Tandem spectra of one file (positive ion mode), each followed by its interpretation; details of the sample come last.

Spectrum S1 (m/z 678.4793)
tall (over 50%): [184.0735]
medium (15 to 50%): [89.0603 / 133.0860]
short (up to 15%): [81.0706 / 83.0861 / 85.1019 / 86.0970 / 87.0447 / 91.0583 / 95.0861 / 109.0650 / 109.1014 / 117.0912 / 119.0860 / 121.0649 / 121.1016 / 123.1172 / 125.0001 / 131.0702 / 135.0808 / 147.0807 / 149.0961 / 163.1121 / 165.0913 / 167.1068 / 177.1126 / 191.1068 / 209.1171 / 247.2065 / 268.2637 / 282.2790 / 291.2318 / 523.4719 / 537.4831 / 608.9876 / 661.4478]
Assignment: Low-mass fragments fit 133.0860 C6H13O3+, 121.0649 C8H9O+, 89.0603 C4H9O2+, 87.0447 C4H7O2+, 86.0970 C5H12N+, 85.1019 C6H13+. Possible markers: 133.0860 (polyethylene glycol unit), 89.0603 (polyethylene glycol unit). No confident formula. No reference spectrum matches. RT 10.7 min.

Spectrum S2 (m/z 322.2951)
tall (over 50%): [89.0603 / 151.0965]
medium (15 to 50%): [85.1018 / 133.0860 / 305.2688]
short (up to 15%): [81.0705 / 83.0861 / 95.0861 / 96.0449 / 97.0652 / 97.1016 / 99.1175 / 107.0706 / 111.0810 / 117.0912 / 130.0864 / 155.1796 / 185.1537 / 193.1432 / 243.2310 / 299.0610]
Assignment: [M+NH4]+ of C17H36O4; a weak lead is 2-[2-(2-undecoxyethoxy)ethoxy]ethanol, CCCCCCCCCCCOCCOCCOCCO or something close to it. Likely class: Organooxygen compounds. (p = 0.69). RT 10.7 min.
Ranked candidates for C17H36O4 [M+NH4]+: 2-[2-(2-undecoxyethoxy)ethoxy]ethanol, CCCCCCCCCCCOCCOCCOCCO (0.69); 2-[2-[2-(9-methyldecoxy)ethoxy]ethoxy]ethanol, CC(C)CCCCCCCCOCCOCCOCCO (0.07); not listed (0.24)
Assigned peaks: 305.2688 C17H37O4+ (loss of NH3); 193.1432 C9H21O4+ (loss of C8H19N); 151.0965 C6H15O4+ (loss of C11H25N); 107.0706 C4H11O3+; 85.1018 C6H13+

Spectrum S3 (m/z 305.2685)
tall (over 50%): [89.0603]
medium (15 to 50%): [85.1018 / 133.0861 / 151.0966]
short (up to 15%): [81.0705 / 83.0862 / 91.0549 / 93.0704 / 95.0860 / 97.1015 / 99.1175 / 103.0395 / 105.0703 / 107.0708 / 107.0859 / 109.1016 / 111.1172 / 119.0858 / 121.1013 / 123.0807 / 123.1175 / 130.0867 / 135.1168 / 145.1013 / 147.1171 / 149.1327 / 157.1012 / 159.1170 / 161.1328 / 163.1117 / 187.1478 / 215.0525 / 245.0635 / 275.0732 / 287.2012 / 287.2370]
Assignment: [M+H]+ of C17H36O4; a weak lead is 2-[2-(2-undecoxyethoxy)ethoxy]ethanol, CCCCCCCCCCCOCCOCCOCCO or something close to it. (p = 0.69). RT 10.7 min.
Ranked candidates for C17H36O4 [M+H]+: 2-[2-(2-undecoxyethoxy)ethoxy]ethanol, CCCCCCCCCCCOCCOCCOCCO (0.69); 2-[2-[2-(8-methyldecoxy)ethoxy]ethoxy]ethanol, CCC(C)CCCCCCCOCCOCCOCCO (0.03); not listed (0.28)
Assigned peaks: 151.0966 C6H15O4+ (loss of C11H22); 123.1175 C9H15+ (loss of C8H22O4); 109.1016 C8H13+ (loss of C9H24O4); 107.0708 C4H11O3+ (loss of C13H26O); 85.1018 C6H13+

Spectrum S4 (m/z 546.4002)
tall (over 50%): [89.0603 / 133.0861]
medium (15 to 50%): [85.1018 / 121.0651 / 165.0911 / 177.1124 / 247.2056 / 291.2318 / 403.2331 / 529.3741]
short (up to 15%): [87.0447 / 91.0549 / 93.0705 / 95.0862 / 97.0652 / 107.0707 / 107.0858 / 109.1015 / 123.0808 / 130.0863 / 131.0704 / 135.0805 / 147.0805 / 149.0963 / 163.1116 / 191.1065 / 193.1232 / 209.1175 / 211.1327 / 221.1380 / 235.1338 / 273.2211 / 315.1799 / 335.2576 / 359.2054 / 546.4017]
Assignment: [M+NH4]+ of C29H52O8; a weak lead is CCCCCCCCCc1ccc(OCCOCCOCCOCCOCCOCCOCCO)cc1 or something close to it. (p = 0.52). RT 10.7 min.
Ranked candidates for C29H52O8 [M+NH4]+: CCCCCCCCCc1ccc(OCCOCCOCCOCCOCCOCCOCCO)cc1 (0.22); CCCCCCC(C)(C)c1ccc(OCCOCCOCCOCCOCCOCCOCCO)cc1 (0.18); not listed (0.60)
Assigned peaks: 546.4017 precursor; 529.3741 C29H53O8+ (loss of NH3); 403.2331 C20H35O8+ (loss of C9H21N); 291.2318 C19H31O2+; 247.2056 C17H27O+; 209.1175 C12H17O3+; 191.1065 C12H15O2+; 165.0911 C10H13O2+; 163.1116 C11H15O+; 149.0963 C10H13O+; 147.0805 C10H11O+; 135.0805 C9H11O+; 121.0651 C8H9O+; 93.0705 C7H9+; 87.0447 C4H7O2+; 85.1018 C6H13+

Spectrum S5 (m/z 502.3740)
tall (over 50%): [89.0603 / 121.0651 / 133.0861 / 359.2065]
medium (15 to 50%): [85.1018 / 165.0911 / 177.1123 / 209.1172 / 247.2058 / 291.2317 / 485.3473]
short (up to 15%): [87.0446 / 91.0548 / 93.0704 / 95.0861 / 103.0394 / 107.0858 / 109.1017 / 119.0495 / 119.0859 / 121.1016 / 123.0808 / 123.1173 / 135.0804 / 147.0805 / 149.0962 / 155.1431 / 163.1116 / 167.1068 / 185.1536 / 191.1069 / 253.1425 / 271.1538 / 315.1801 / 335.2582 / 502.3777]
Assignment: [M+NH4]+ of C27H48O7; a weak lead is CCCCCCCCCc1ccc(OCCOCCOCCOCCOCCOCCO)cc1 or something close to it. Likely class: Benzene and substituted derivatives. (p = 0.51). RT 10.7 min.
Ranked candidates for C27H48O7 [M+NH4]+: CCCCCCC(C)(C)c1ccc(OCCOCCOCCOCCOCCOCCO)cc1 (0.21); CCCCCCCCCc1ccc(OCCOCCOCCOCCOCCOCCO)cc1 (0.14); not listed (0.65)
Assigned peaks: 502.3777 precursor; 485.3473 C27H49O7+ (loss of NH3); 359.2065 C18H31O7+ (loss of C9H21N); 315.1801 C16H27O6+ (loss of C11H25NO); 271.1538 C14H23O5+; 247.2058 C17H27O+; 209.1172 C12H17O3+; 165.0911 C10H13O2+; 163.1116 C11H15O+; 149.0962 C10H13O+; 147.0805 C10H11O+; 121.0651 C8H9O+; 103.0394 C4H7O3+; 93.0704 C7H9+; 87.0446 C4H7O2+; 85.1018 C6H13+

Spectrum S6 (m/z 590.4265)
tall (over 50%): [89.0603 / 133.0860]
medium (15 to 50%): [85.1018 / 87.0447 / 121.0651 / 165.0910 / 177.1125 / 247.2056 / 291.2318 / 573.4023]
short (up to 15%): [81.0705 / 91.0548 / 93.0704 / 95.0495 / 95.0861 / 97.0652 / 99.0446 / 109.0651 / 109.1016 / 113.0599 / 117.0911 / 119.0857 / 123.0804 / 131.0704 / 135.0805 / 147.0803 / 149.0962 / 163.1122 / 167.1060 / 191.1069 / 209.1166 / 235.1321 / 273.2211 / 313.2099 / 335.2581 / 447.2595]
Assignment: [M+NH4]+ of C31H56O9; a weak lead is CCCCCCCCCc1ccc(OCCOCCOCCOCCOCCOCCOCCOCCO)cc1 or something close to it. (p = 0.52). RT 10.7 min.
Ranked candidates for C31H56O9 [M+NH4]+: CCCCCCCCCc1ccc(OCCOCCOCCOCCOCCOCCOCCOCCO)cc1 (0.30); CCCCCCC(C)(C)c1ccc(OCCOCCOCCOCCOCCOCCOCCOCCO)cc1 (0.20); not listed (0.50)
Assigned peaks: 573.4023 C31H57O9+ (loss of NH3); 447.2595 C22H39O9+ (loss of C9H21N); 291.2318 C19H31O2+; 273.2211 C19H29O+; 247.2056 C17H27O+; 191.1069 C12H15O2+; 165.0910 C10H13O2+; 163.1122 C11H15O+; 149.0962 C10H13O+; 147.0803 C10H11O+; 135.0805 C9H11O+; 131.0704 C6H11O3+; 123.0804 C8H11O+; 121.0651 C8H9O+; 119.0857 C9H11+; 113.0599 C6H9O2+; 109.1016 C8H13+; 109.0651 C7H9O+; 99.0446 C5H7O2+; 97.0652 C6H9O+; 95.0861 C7H11+; 93.0704 C7H9+; 91.0548 C7H7+; 87.0447 C4H7O2+; 85.1018 C6H13+

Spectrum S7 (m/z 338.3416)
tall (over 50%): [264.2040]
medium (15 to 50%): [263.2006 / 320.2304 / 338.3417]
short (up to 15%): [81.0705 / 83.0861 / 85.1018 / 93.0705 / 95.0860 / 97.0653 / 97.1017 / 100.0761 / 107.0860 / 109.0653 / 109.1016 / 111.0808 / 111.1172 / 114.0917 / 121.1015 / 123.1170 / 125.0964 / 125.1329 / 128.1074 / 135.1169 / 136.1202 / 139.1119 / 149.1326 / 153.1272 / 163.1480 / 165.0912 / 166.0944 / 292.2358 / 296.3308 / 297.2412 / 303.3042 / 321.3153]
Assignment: The ion is C22H44NO+. Much of the strong signal is not assigned to this ion. RT 10.7 min.

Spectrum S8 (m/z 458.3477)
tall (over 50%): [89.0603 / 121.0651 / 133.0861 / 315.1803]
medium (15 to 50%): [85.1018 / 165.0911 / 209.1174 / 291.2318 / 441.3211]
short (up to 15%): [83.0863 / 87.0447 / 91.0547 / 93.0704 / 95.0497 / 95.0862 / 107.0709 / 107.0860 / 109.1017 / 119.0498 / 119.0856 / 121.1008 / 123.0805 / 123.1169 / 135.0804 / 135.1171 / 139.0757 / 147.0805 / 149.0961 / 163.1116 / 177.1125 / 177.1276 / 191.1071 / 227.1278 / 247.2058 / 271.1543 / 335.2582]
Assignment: [M+NH4]+ of C25H44O6; a weak lead is CCCCCCCCCc1ccc(OCCOCCOCCOCCOCCO)cc1 or something close to it. (p = 0.51). RT 10.7 min.
Ranked candidates for C25H44O6 [M+NH4]+: CCCCCCC(C)(C)c1ccc(OCCOCCOCCOCCOCCO)cc1 (0.28); CCCCCCCCCc1ccc(OCCOCCOCCOCCOCCO)cc1 (0.14); not listed (0.58)
Assigned peaks: 441.3211 C25H45O6+ (loss of NH3); 315.1803 C16H27O6+ (loss of C9H21N); 271.1543 C14H23O5+ (loss of C11H25NO); 247.2058 C17H27O+; 227.1278 C12H19O4+; 209.1174 C12H17O3+; 165.0911 C10H13O2+; 147.0805 C10H11O+; 121.0651 C8H9O+; 93.0704 C7H9+; 87.0447 C4H7O2+; 85.1018 C6H13+

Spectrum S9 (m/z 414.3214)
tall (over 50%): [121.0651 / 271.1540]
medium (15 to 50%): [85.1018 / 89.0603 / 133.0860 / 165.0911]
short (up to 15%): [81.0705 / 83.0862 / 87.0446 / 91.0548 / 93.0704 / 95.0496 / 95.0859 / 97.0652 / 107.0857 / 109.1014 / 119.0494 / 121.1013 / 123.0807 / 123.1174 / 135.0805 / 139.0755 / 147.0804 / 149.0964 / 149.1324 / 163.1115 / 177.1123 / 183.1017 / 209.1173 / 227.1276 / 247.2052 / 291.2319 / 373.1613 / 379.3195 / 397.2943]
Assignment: C23H44NO5+; most likely C23H40O5 as [M+NH4]+. No structure assigned. (p = 1.00). RT 10.7 min.
Ranked candidates for C23H40O5 [M+NH4]+: CCCCCCC(C)(C)c1ccc(OCCOCCOCCOCCO)cc1 (0.30); not listed (0.70)
Assigned peaks: 271.1540 C14H23O5+ (loss of C9H21N); 209.1173 C12H17O3+; 165.0911 C10H13O2+; 147.0804 C10H11O+; 121.0651 C8H9O+; 93.0704 C7H9+; 85.1018 C6H13+

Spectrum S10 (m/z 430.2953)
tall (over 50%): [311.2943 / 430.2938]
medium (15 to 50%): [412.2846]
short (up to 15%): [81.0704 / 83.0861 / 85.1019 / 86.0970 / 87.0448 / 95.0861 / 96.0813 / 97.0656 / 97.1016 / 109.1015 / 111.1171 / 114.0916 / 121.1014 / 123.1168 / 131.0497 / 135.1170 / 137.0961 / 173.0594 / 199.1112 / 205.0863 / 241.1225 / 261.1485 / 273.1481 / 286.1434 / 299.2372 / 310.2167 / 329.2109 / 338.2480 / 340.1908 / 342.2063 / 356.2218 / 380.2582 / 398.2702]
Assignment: The ion is C26H40NO4+. RT 10.8 min.

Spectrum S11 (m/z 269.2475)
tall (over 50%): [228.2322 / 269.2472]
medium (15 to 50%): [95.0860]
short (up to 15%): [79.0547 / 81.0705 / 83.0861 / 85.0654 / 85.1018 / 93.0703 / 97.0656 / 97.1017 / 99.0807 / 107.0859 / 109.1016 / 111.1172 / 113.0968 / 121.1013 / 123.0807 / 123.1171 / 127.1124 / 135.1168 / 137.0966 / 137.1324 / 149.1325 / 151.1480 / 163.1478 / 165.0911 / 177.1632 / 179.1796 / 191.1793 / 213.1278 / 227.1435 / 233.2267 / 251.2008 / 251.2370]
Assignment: The ion is C17H33O2+. Much of the strong signal is not assigned to this ion. RT 10.8 min.

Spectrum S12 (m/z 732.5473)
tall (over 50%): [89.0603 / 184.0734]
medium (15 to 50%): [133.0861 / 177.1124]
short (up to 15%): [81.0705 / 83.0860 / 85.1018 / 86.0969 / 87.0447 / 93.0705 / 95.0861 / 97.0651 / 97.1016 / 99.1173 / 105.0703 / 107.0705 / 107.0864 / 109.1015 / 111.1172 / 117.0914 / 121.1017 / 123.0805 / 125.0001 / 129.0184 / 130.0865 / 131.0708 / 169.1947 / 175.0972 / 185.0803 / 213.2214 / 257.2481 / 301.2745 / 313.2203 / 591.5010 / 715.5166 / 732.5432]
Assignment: Low-mass fragments fit 133.0861 C6H13O3+, 117.0914 C6H13O2+, 97.1016 C7H13+, 89.0603 C4H9O2+, 87.0447 C4H7O2+, 86.0969 C5H12N+, 85.1018 C6H13+. Possible markers: 133.0861 (polyethylene glycol unit), 89.0603 (polyethylene glycol unit). No confident formula. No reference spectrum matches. RT 10.8 min.

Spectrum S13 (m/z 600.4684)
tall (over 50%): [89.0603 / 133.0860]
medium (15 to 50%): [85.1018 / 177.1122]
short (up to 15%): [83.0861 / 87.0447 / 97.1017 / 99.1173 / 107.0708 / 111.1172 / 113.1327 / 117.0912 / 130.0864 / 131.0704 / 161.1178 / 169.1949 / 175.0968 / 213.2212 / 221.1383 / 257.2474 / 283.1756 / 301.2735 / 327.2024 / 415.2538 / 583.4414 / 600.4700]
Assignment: [M+NH4]+ of C30H62O10; a weak lead is CCCCCCCCCCOCC(C)OCC(C)OCCOCCOCCOCCOCCOCCOCCO or something close to it. (p = 0.50). RT 10.8 min.
Ranked candidates for C30H62O10 [M+NH4]+: CCCCCCCCCCOCC(C)OCC(C)OCCOCCOCCOCCOCCOCCOCCO (0.50); Polidocanol, CCCCCCCCCCCCOCCOCCOCCOCCOCCOCCOCCOCCOCCO (0.03); not listed (0.47)
Assigned peaks: 600.4700 precursor; 257.2474 C16H33O2+; 177.1122 C8H17O4+; 133.0860 C6H13O3+; 117.0912 C6H13O2+; 89.0603 C4H9O2+; 87.0447 C4H7O2+; 85.1018 C6H13+

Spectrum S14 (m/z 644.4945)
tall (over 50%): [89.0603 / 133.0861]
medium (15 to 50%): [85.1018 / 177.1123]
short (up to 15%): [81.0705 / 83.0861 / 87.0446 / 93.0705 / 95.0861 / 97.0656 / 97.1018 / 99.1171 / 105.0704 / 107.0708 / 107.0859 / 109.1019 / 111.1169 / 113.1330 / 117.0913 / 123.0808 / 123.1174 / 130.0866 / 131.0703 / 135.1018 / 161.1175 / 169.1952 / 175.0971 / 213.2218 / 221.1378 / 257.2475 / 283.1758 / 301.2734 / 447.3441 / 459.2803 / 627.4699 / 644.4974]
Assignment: [M+NH4]+ of C32H66O11; a weak lead is CCCCCCCCCCCCOCCOCCOCCOCCOCCOCCOCCOCCOCCOCCO or something close to it. Likely class: Organooxygen compounds. (p = 0.66). RT 10.8 min.
Ranked candidates for C32H66O11 [M+NH4]+: CCCCCCCCCCCCOCCOCCOCCOCCOCCOCCOCCOCCOCCOCCO (0.66); CC(C)CC(C)CC(CC(C)C)OCCOCCOCCOCCOCCOCCOCCOCCOCCOCCO (0.03); not listed (0.31)
Assigned peaks: 644.4974 precursor; 627.4699 C32H67O11+ (loss of NH3); 257.2475 C16H33O2+; 177.1123 C8H17O4+; 133.0861 C6H13O3+; 117.0913 C6H13O2+; 97.1018 C7H13+; 89.0603 C4H9O2+; 87.0446 C4H7O2+; 85.1018 C6H13+

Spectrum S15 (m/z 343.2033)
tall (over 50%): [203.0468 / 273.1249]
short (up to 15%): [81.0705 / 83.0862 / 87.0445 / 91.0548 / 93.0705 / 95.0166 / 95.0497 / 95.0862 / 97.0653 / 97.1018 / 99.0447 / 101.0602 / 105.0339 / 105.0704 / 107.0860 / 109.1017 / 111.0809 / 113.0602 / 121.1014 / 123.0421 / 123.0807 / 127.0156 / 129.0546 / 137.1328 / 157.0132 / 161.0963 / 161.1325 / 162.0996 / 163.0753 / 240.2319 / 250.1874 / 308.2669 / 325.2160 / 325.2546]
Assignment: C18H32O4P+; most likely C18H31O4P as [M+H]+. No structure assigned. Likely class: Organic phosphoric acids and derivatives. (p = 0.84). RT 10.8 min.
Ranked candidates for C18H31O4P [M+H]+: CCC(C)(C)c1ccc(OP(=O)(OC)OC)c(C(C)(C)CC)c1 (in silico) (0.20); not listed (0.80)
Assigned peaks: 273.1249 C13H22O4P+ (loss of C5H10); 203.0468 C8H12O4P+ (loss of C10H20); 111.0809 C7H11O+; 109.1017 C8H13+; 105.0339 C7H5O+; 95.0862 C7H11+; 81.0705 C6H9+

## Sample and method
Organism or sample type: Pseudo-nitzschia multiseries
Instrument: Q Exactive
Study design: Non-targeted metabolomics of cell extracts from several Pseudo-nitzschia diatom species, compared with standards of domoic acid related compounds. The design compares species, with one extract per species.
Extract: 20% methanol
Material: cell extract
Method: Q Exactive, positive mode, top5 DDA
Dataset: Pseudonitzschia Cell Extracts 191228
Tags: Pseudo-Nitzschia, Metabolomics, GNPS
MassIVE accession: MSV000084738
